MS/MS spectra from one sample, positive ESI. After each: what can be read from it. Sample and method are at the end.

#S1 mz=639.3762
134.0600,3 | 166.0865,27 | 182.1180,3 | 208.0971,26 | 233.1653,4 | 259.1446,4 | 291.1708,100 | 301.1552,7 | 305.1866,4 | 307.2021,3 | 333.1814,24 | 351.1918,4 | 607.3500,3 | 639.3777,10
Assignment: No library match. Candidate ion formulas, none certain: C35H51N4O7+ (score 0.30, explains 100%). Fragments with one fitting formula: 166.0865 C9H12NO2+. RT = 9.5 min

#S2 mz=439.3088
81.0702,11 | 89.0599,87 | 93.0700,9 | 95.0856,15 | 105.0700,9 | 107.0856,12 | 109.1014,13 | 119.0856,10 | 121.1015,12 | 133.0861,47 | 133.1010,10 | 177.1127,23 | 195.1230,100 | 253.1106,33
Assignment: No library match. Candidate ion formulas, none certain: C22H47O6S+ (score 0.20, explains 100%). Fragments with one fitting formula: 133.1010 C10H13+, 133.0861 C6H13O3+, 121.1015 C9H13+, 119.0856 C9H11+, 109.1014 C8H13+, 107.0856 C8H11+, 105.0700 C8H9+, 95.0856 C7H11+, 93.0700 C7H9+, 89.0599 C4H9O2+, 81.0702 C6H9+. Commonly read as 133.0861 (polyethylene glycol unit), 89.0599 (polyethylene glycol unit), though other structures fit. RT = 9.5 min

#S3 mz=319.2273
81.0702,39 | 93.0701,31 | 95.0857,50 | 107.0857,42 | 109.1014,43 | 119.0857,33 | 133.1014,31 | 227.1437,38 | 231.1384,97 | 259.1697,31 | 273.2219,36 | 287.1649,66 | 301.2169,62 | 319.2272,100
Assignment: C20H31O3+; most likely C20H30O3 as [M+H]+. No structure assigned. Estimated probability 0.72. RT = 10.4 min.
Ranked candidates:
- CC1CCC2(C)C(CO)=CCCC2C1(C)CCC(=CC(=O)O)CO as [M+H-H2O]+, p=0.06
- 7alpha-Hydroxykaur-16-en-19-oic acid, C=C1CC23CC1CCC2C1(C)CCCC(C)(C(=O)O)C1CC3O as [M+H]+, p=0.06
- Pterokaurene L3, C=C1CC23CCC4C(C)(C(=O)O)CCCC4(C)C2(O)CCC1C3 as [M+H]+, p=0.06
- something else, p=0.82
Peak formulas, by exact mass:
- 81.0702 C6H9+
- 93.0701 C7H9+
- 95.0857 C7H11+
- 107.0857 C8H11+
- 109.1014 C8H13+
- 119.0857 C9H11+
- 133.1014 C10H13+ (C10H18O3 lost)
- 231.1384 C15H19O2+ (C5H12O lost)
- 259.1697 C17H23O2+ (C3H8O lost)
- 273.2219 C19H29O+ (CH2O2 lost)
- 301.2169 C20H29O2+ (H2O lost)
- 319.2272 precursor

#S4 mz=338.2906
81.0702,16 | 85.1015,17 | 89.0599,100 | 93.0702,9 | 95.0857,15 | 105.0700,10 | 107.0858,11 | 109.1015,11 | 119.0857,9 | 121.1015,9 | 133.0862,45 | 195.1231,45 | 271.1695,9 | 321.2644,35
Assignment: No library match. Formula: undetermined. Losses from the precursor: NH3 to 321.2644. Fragments with one fitting formula: 133.0862 C6H13O3+, 121.1015 C9H13+, 119.0857 C9H11+, 109.1015 C8H13+, 107.0858 C8H11+, 105.0700 C8H9+, 95.0857 C7H11+, 93.0702 C7H9+, 89.0599 C4H9O2+, 85.1015 C6H13+, 81.0702 C6H9+. Commonly read as 133.0862 (polyethylene glycol unit), 89.0599 (polyethylene glycol unit), though other structures fit. RT = 10.0 min

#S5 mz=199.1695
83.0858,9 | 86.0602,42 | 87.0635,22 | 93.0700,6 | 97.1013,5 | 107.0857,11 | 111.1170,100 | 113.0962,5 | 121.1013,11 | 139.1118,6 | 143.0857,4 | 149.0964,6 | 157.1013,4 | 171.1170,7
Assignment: C12H23O2+; most likely C12H22O2 as [M+H]+. No structure assigned. Estimated probability 0.84. RT = 9.7 min.
Peak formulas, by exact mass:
- 83.0858 C6H11+ (C6H12O2 lost)
- 93.0700 C7H9+ (C5H14O2 lost)
- 97.1013 C7H13+ (C5H10O2 lost)
- 107.0857 C8H11+ (C4H12O2 lost)
- 111.1170 C8H15+ (C4H8O2 lost)
- 113.0962 C7H13O+ (C5H10O lost)
- 121.1013 C9H13+ (C3H10O2 lost)
- 139.1118 C9H15O+ (C3H8O lost)

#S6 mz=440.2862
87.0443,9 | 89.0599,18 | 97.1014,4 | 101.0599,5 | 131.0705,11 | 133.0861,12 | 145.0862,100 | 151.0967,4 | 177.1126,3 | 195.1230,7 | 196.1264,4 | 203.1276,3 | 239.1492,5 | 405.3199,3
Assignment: C20H42NO9+; most likely C20H38O9 as [M+NH4]+. No structure assigned. Estimated probability 0.72. RT = 9.4 min.
Peak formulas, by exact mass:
- 87.0443 C4H7O2+
- 89.0599 C4H9O2+
- 101.0599 C5H9O2+
- 131.0705 C6H11O3+
- 133.0861 C6H13O3+
- 145.0862 C7H13O3+
- 151.0967 C6H15O4+
- 195.1230 C8H19O5+
- 239.1492 C10H23O6+

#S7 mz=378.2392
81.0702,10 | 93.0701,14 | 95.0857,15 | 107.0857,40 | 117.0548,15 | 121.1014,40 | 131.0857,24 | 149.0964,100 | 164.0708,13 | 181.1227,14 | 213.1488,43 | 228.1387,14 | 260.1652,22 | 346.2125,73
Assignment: Best ion formula, uncertain: C20H32N3O4+. Estimated probability 0.77. RT = 9.9 min.
Peak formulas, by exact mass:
- 81.0702 C6H9+
- 93.0701 C7H9+
- 95.0857 C7H11+
- 107.0857 C8H11+
- 117.0548 C5H9O3+
- 121.1014 C9H13+
- 131.0857 C10H11+
- 149.0964 C10H13O+
- 164.0708 C9H10NO2+
- 181.1227 C11H17O2+ (C9H15N3O2 lost)
- 213.1488 C12H21O3+ (C8H11N3O lost)
- 228.1387 C15H18NO+ (C5H14N2O3 lost)
- 260.1652 C16H22NO2+ (C4H10N2O2 lost)
- 346.2125 C19H28N3O3+ (CH4O lost)

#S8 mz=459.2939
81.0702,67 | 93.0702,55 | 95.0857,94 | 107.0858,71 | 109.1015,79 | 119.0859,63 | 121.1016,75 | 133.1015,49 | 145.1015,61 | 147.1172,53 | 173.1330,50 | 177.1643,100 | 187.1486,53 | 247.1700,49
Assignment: Best ion formula, uncertain: C22H44NaO8+. This spectrum alone may not be enough to confirm it. Estimated probability 0.53. RT = 10.5 min.
Peak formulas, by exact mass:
- 81.0702 C6H9+
- 93.0702 C7H9+
- 95.0857 C7H11+
- 107.0858 C8H11+
- 109.1015 C8H13+
- 119.0859 C9H11+
- 121.1016 C9H13+
- 133.1015 C10H13+
- 145.1015 C11H13+
- 147.1172 C11H15+
- 173.1330 C13H17+
- 177.1643 C13H21+
- 187.1486 C14H19+
- 247.1700 C16H23O2+

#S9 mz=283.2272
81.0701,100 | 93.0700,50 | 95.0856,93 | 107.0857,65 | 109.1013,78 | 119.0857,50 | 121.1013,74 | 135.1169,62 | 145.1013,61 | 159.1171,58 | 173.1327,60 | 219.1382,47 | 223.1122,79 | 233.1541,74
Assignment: Best ion formula, uncertain: C17H31O3+. Estimated probability 0.72. RT = 9.5 min.
Peak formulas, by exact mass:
- 81.0701 C6H9+
- 93.0700 C7H9+ (C10H22O3 lost)
- 95.0856 C7H11+ (C10H20O3 lost)
- 107.0857 C8H11+ (C9H20O3 lost)
- 109.1013 C8H13+ (C9H18O3 lost)
- 119.0857 C9H11+ (C8H20O3 lost)
- 121.1013 C9H13+ (C8H18O3 lost)
- 135.1169 C10H15+ (C7H16O3 lost)
- 145.1013 C11H13+ (C6H18O3 lost)

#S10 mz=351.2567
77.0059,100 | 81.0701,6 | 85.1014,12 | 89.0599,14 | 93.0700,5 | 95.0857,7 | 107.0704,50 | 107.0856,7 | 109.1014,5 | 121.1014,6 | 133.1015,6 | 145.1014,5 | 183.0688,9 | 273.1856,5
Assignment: Best ion formula, uncertain: C18H39O4S+. Estimated probability 0.56. RT = 9.4 min.
Peak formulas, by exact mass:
- 77.0059 C2H5OS+
- 81.0701 C6H9+
- 85.1014 C6H13+
- 93.0700 C7H9+
- 95.0857 C7H11+
- 107.0704 C4H11O3+
- 107.0856 C8H11+
- 109.1014 C8H13+
- 121.1014 C9H13+
- 133.1015 C10H13+
- 145.1014 C11H13+
- 183.0688 C6H15O4S+ (C12H24 lost)

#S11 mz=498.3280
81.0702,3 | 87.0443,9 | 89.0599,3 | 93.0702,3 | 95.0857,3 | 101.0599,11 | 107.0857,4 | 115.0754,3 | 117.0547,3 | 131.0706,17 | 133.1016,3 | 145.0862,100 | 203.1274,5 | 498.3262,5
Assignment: C23H48NO10+; most likely C23H44O10 as [M+NH4]+. No structure assigned. Estimated probability 0.81. RT = 9.8 min.
Peak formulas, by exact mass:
- 87.0443 C4H7O2+
- 101.0599 C5H9O2+
- 131.0706 C6H11O3+
- 145.0862 C7H13O3+
- 203.1274 C10H19O4+
- 498.3262 precursor

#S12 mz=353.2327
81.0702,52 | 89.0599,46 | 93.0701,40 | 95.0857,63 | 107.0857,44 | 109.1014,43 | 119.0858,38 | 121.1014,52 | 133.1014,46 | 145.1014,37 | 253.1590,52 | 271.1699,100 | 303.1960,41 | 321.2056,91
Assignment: C20H33O5+; most likely C20H32O5 as [M+H]+. No structure assigned. Estimated probability 0.78. RT = 10.1 min.
Peak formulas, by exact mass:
- 81.0702 C6H9+
- 93.0701 C7H9+
- 95.0857 C7H11+
- 107.0857 C8H11+
- 109.1014 C8H13+
- 119.0858 C9H11+
- 121.1014 C9H13+
- 133.1014 C10H13+
- 145.1014 C11H13+
- 253.1590 C18H21O+ (C2H12O4 lost)
- 271.1699 C18H23O2+ (C2H10O3 lost)
- 303.1960 C19H27O3+ (CH6O2 lost)

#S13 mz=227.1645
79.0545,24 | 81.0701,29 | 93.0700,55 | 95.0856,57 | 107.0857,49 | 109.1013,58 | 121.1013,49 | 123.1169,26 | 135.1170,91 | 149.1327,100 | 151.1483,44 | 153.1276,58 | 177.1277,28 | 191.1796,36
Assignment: Tentatively Methyl dihydrojasmonate, CCCCCC1C(=O)CCC1CC(=O)OC or a related isomer (C13H22O3, [M+H]+). Estimated probability 0.50. RT = 9.7 min.
Ranked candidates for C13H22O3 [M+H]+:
- Methyl dihydrojasmonate, CCCCCC1C(=O)CCC1CC(=O)OC, p=0.44
- something else, p=0.56
Peak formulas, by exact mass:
- 79.0545 C6H7+ (C7H16O3 lost)
- 81.0701 C6H9+ (C7H14O3 lost)
- 93.0700 C7H9+ (C6H14O3 lost)
- 95.0856 C7H11+ (C6H12O3 lost)
- 107.0857 C8H11+ (C5H12O3 lost)
- 109.1013 C8H13+ (C5H10O3 lost)
- 121.1013 C9H13+ (C4H10O3 lost)
- 123.1169 C9H15+ (C4H8O3 lost)
- 135.1170 C10H15+ (C3H8O3 lost)
- 149.1327 C11H17+ (C2H6O3 lost)
- 151.1483 C11H19+ (C2H4O3 lost)
- 153.1276 C10H17O+ (C3H6O2 lost)
- 177.1277 C12H17O+ (CH6O2 lost)

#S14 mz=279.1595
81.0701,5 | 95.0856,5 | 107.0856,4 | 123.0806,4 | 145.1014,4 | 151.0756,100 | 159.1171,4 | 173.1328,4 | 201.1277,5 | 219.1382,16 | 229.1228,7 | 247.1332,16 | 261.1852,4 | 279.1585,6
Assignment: Composition C16H23O4+; not identified further. This scan alone may not settle the call. Estimated probability 0.98. RT = 9.4 min.
Peak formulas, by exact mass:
- 81.0701 C6H9+ (C10H14O4 lost)
- 95.0856 C7H11+ (C9H12O4 lost)
- 151.0756 C9H11O2+ (C7H12O2 lost)
- 159.1171 C12H15+ (C4H8O4 lost)
- 201.1277 C14H17O+ (C2H6O3 lost)
- 219.1382 C14H19O2+ (C2H4O2 lost)
- 229.1228 C15H17O2+ (CH6O2 lost)
- 247.1332 C15H19O3+ (CH4O lost)
- 279.1585 precursor

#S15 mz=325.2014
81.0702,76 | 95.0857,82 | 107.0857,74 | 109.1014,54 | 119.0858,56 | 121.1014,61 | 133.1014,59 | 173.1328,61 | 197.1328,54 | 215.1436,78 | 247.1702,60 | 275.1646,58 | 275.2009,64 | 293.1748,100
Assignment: C18H29O5+; most likely C18H28O5 as [M+H]+. No structure assigned. Estimated probability 0.88. RT = 9.5 min.
Peak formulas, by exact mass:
- 81.0702 C6H9+
- 95.0857 C7H11+
- 107.0857 C8H11+
- 109.1014 C8H13+
- 119.0858 C9H11+
- 121.1014 C9H13+
- 133.1014 C10H13+ (C8H16O5 lost)
- 173.1328 C13H17+ (C5H12O5 lost)
- 197.1328 C15H17+ (C3H12O5 lost)
- 215.1436 C15H19O+ (C3H10O4 lost)
- 247.1702 C16H23O2+ (C2H6O3 lost)
- 275.1646 C17H23O3+ (CH6O2 lost)
- 293.1748 C17H25O4+ (CH4O lost)

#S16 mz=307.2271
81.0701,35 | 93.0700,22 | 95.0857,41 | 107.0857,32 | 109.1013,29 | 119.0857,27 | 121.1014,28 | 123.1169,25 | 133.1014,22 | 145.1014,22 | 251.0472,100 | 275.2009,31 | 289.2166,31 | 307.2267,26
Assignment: Composition C19H31O3+; not identified further. Estimated probability 1.00. RT = 10.2 min.
Peak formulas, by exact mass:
- 81.0701 C6H9+
- 93.0700 C7H9+
- 95.0857 C7H11+
- 107.0857 C8H11+
- 109.1013 C8H13+ (C11H18O3 lost)
- 119.0857 C9H11+ (C10H20O3 lost)
- 121.1014 C9H13+ (C10H18O3 lost)
- 123.1169 C9H15+ (C10H16O3 lost)
- 133.1014 C10H13+ (C9H18O3 lost)
- 145.1014 C11H13+ (C8H18O3 lost)
- 275.2009 C18H27O2+ (CH4O lost)
- 289.2166 C19H29O2+ (H2O lost)
- 307.2267 precursor

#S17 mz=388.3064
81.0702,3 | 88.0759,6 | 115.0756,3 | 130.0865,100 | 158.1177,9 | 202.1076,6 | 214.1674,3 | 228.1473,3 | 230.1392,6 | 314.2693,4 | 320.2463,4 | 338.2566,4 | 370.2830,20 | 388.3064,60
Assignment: Best ion formula, uncertain: C21H42NO5+. Estimated probability 0.90. RT = 9.9 min.
Peak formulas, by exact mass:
- 88.0759 C4H10NO+
- 130.0865 C6H12NO2+
- 158.1177 C8H16NO2+
- 202.1076 C9H16NO4+ (C12H26O lost)
- 230.1392 C11H20NO4+ (C10H22O lost)
- 314.2693 C18H36NO3+ (C3H6O2 lost)
- 388.3064 precursor

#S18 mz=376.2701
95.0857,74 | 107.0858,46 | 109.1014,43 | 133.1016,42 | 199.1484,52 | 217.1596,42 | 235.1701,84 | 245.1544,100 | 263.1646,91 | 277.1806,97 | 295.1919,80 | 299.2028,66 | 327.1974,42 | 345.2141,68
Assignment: C19H38NO6+; most likely C19H34O6 as [M+NH4]+. No structure assigned. This scan alone may not settle the call. Estimated probability 0.81. RT = 10.5 min.
Peak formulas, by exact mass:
- 95.0857 C7H11+
- 107.0858 C8H11+
- 109.1014 C8H13+
- 133.1016 C10H13+
- 199.1484 C15H19+ (C4H19NO6 lost)
- 245.1544 C16H21O2+ (C3H17NO4 lost)
- 263.1646 C16H23O3+ (C3H15NO3 lost)
- 277.1806 C17H25O3+ (C2H13NO3 lost)
- 295.1919 C17H27O4+ (C2H11NO2 lost)

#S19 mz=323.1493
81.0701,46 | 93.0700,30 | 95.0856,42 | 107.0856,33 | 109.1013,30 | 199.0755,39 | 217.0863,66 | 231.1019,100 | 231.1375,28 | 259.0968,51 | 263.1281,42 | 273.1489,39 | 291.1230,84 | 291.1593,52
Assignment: C17H23O6+; most likely C17H22O6 as [M+H]+. No structure assigned. Estimated probability 0.70. RT = 9.5 min.
Peak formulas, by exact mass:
- 81.0701 C6H9+
- 93.0700 C7H9+
- 95.0856 C7H11+
- 107.0856 C8H11+
- 109.1013 C8H13+
- 217.0863 C13H13O3+ (C4H10O3 lost)
- 231.1019 C14H15O3+ (C3H8O3 lost)
- 231.1375 C15H19O2+ (C2H4O4 lost)
- 259.0968 C15H15O4+ (C2H8O2 lost)
- 263.1281 C15H19O4+ (C2H4O2 lost)
- 291.1230 C16H19O5+ (CH4O lost)

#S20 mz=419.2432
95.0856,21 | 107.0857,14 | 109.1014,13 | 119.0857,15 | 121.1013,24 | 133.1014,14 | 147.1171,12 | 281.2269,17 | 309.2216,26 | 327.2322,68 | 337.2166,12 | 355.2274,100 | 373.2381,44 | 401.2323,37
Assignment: Tentatively CC(C)C1=CC23CCC4C(C)(C(=O)O)CCCC4(C)C2CC1C(C(=O)O)C3C(=O)O or a related isomer (C24H34O6, [M+H]+). Estimated probability 0.52. RT = 9.5 min.
Ranked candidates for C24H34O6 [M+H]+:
- CC(C)C1=CC23CCC4C(C)(C(=O)O)CCCC4(C)C2CC1C(C(=O)O)C3C(=O)O, p=0.37
- CC(C)C1=CC23CCC4C(C)(C(=O)O)CCCC4(C)C2CC1C(OC=O)C3C(=O)O, p=0.08
- CC(C)C12C=C3C(CC4C(C)(C(=O)O)CCCC4(C)C3CC1)C(C(=O)O)C2C(=O)O, p=0.05
- something else, p=0.50
Peak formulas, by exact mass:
- 95.0856 C7H11+
- 107.0857 C8H11+
- 109.1014 C8H13+
- 119.0857 C9H11+
- 121.1013 C9H13+
- 133.1014 C10H13+
- 147.1171 C11H15+
- 281.2269 C21H29+ (C3H6O6 lost)
- 309.2216 C22H29O+ (C2H6O5 lost)
- 327.2322 C22H31O2+ (C2H4O4 lost)
- 337.2166 C23H29O2+ (CH6O4 lost)
- 355.2274 C23H31O3+ (CH2O2 + H2O lost)
- 373.2381 C23H33O4+ (CH2O2 lost)
- 401.2323 C24H33O5+ (H2O lost)

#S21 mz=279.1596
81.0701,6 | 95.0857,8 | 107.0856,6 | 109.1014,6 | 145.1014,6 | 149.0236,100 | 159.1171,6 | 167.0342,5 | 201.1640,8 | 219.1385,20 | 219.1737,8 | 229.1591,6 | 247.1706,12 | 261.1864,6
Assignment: C16H23O4+; most likely C16H22O4 as [M+H]+. No structure assigned. Likely class: Benzene and substituted derivatives. Estimated probability 1.00. RT = 10.2 min.
Ranked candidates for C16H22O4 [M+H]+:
- Dibutyl phthalate, CCCCOC(=O)c1ccccc1C(=O)OCCCC, p=0.30
- Dibutyl terephthalate, CCCCOC(=O)c1ccc(C(=O)OCCCC)cc1, p=0.07
- Diisobutyl phthalate, CC(C)COC(=O)c1ccccc1C(=O)OCC(C)C, p=0.05
- something else, p=0.58
Peak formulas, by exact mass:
- 81.0701 C6H9+ (C10H14O4 lost)
- 95.0857 C7H11+ (C9H12O4 lost)
- 107.0856 C8H11+ (C8H12O4 lost)
- 109.1014 C8H13+ (C8H10O4 lost)
- 145.1014 C11H13+ (C5H10O4 lost)
- 149.0236 C8H5O3+ (C8H18O lost)
- 159.1171 C12H15+ (C4H8O4 lost)
- 167.0342 C8H7O4+ (C8H16 lost)
- 201.1640 C15H21+ (CH2O4 lost)
- 219.1385 C14H19O2+ (C2H4O2 lost)

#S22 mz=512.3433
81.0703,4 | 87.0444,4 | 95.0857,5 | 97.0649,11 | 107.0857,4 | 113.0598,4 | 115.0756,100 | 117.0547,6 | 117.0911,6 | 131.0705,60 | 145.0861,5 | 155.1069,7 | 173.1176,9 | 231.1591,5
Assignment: C24H50NO10+; most likely C24H46O10 as [M+NH4]+. No structure assigned. Estimated probability 0.85. RT = 9.4 min.
Peak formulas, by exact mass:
- 95.0857 C7H11+
- 97.0649 C6H9O+
- 107.0857 C8H11+
- 115.0756 C6H11O2+
- 117.0547 C5H9O3+
- 117.0911 C6H13O2+
- 131.0705 C6H11O3+
- 145.0861 C7H13O3+
- 155.1069 C9H15O2+
- 173.1176 C9H17O3+
- 231.1591 C12H23O4+

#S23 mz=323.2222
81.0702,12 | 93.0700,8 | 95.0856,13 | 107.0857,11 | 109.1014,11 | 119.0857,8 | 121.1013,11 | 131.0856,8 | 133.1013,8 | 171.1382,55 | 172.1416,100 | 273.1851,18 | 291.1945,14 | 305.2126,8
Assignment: Composition C19H31O4+; not identified further. Estimated probability 1.00. RT = 9.9 min.
Peak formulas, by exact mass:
- 81.0702 C6H9+
- 93.0700 C7H9+
- 95.0856 C7H11+
- 107.0857 C8H11+
- 109.1014 C8H13+
- 119.0857 C9H11+
- 121.1013 C9H13+
- 131.0856 C10H11+ (C9H20O4 lost)
- 133.1013 C10H13+ (C9H18O4 lost)
- 171.1382 C10H19O2+ (C9H12O2 lost)
- 273.1851 C18H25O2+ (CH6O2 lost)
- 305.2126 C19H29O3+ (H2O lost)

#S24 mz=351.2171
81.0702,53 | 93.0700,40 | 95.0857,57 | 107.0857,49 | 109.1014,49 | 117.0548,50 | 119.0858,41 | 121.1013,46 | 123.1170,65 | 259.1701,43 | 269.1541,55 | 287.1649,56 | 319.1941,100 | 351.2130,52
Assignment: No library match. Formula: undetermined. Fragments with one fitting formula: 123.1170 C9H15+, 121.1013 C9H13+, 119.0858 C9H11+, 117.0548 C5H9O3+, 109.1014 C8H13+, 107.0857 C8H11+, 95.0857 C7H11+, 93.0700 C7H9+, 81.0702 C6H9+. RT = 10.0 min

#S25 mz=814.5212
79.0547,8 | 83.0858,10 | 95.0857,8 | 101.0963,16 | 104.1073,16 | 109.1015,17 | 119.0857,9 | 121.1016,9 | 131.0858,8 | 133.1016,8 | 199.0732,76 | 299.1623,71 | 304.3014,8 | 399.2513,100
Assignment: [2M+NH4]+ of C18H39O7P; best candidate, uncertain: Tri(butoxyethyl)phosphate, CCCCOCCOP(=O)(OCCOCCCC)OCCOCCCC. Another ion of the same compound would help confirm this. Estimated probability 0.67. RT = 10.5 min.
Peak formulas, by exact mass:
- 79.0547 C6H7+
- 83.0858 C6H11+
- 95.0857 C7H11+
- 101.0963 C6H13O+
- 104.1073 C5H14NO+
- 109.1015 C8H13+
- 119.0857 C9H11+
- 121.1016 C9H13+
- 131.0858 C10H11+
- 133.1016 C10H13+
- 199.0732 C6H16O5P+
- 299.1623 C12H28O6P+
- 399.2513 C18H40O7P+

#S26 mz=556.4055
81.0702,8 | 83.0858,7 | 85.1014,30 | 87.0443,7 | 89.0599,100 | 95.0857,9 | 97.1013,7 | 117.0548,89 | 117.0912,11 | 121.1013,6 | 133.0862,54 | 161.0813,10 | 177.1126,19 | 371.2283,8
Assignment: Tentatively CCCCCCCCCCOCCOCCOCCOCCOCCOCCOCCOCC(=O)OC or a related isomer (C27H54O10, [M+NH4]+). Likely class: Carboxylic acids and derivatives. Estimated probability 0.56. RT = 10.7 min.
Ranked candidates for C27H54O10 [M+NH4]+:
- CCCCCCCCCCOCCOCCOCCOCCOCCOCCOCCOCC(=O)OC, p=0.56
- something else, p=0.44
Peak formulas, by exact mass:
- 81.0702 C6H9+
- 83.0858 C6H11+
- 85.1014 C6H13+
- 87.0443 C4H7O2+
- 89.0599 C4H9O2+
- 95.0857 C7H11+
- 97.1013 C7H13+
- 117.0548 C5H9O3+
- 117.0912 C6H13O2+
- 121.1013 C9H13+
- 133.0862 C6H13O3+
- 161.0813 C7H13O4+
- 177.1126 C8H17O4+
- 371.2283 C16H35O9+ (C11H23NO lost)

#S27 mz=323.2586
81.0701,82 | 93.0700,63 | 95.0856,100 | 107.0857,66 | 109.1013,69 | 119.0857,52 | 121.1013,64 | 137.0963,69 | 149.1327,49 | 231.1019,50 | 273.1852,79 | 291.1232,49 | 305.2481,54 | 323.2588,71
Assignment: C20H35O3+; most likely C20H34O3 as [M+H]+. No structure assigned. Estimated probability 0.84. RT = 9.6 min.
Peak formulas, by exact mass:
- 81.0701 C6H9+
- 93.0700 C7H9+
- 95.0856 C7H11+
- 107.0857 C8H11+
- 109.1013 C8H13+
- 119.0857 C9H11+
- 121.1013 C9H13+
- 137.0963 C9H13O+ (C11H22O2 lost)
- 149.1327 C11H17+ (C9H18O3 lost)
- 305.2481 C20H33O2+ (H2O lost)
- 323.2588 precursor

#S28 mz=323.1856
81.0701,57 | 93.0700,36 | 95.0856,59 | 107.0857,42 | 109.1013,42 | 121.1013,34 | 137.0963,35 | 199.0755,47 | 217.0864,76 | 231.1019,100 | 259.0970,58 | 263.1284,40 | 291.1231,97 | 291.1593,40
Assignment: Best ion formula, uncertain: C18H27O5+. Estimated probability 0.72. RT = 9.5 min.
Peak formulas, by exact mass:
- 81.0701 C6H9+
- 93.0700 C7H9+
- 95.0856 C7H11+
- 107.0857 C8H11+
- 109.1013 C8H13+
- 121.1013 C9H13+
- 137.0963 C9H13O+ (C9H14O4 lost)
- 263.1284 C15H19O4+ (C3H8O lost)
- 291.1593 C17H23O4+ (CH4O lost)

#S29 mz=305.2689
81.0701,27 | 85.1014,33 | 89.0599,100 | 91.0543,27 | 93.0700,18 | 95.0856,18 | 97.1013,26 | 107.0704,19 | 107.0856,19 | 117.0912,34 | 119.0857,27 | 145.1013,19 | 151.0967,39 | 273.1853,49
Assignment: C17H37O4+; most likely C17H36O4 as [M+H]+. No structure assigned. Likely class: Organooxygen compounds. This scan alone may not settle the call. Estimated probability 0.92. RT = 10.6 min.
Ranked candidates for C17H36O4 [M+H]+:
- 2-[2-(2-undecoxyethoxy)ethoxy]ethanol, CCCCCCCCCCCOCCOCCOCCO, p=0.42
- something else, p=0.58
Peak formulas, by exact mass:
- 81.0701 C6H9+
- 85.1014 C6H13+
- 91.0543 C7H7+
- 93.0700 C7H9+
- 95.0856 C7H11+
- 97.1013 C7H13+
- 107.0704 C4H11O3+ (C13H26O lost)
- 107.0856 C8H11+ (C9H26O4 lost)
- 117.0912 C6H13O2+ (C11H24O2 lost)
- 119.0857 C9H11+ (C8H26O4 lost)
- 151.0967 C6H15O4+ (C11H22 lost)

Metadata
Source given for the study: environmental samples
Mass spectrometer: Q Exactive
Sample: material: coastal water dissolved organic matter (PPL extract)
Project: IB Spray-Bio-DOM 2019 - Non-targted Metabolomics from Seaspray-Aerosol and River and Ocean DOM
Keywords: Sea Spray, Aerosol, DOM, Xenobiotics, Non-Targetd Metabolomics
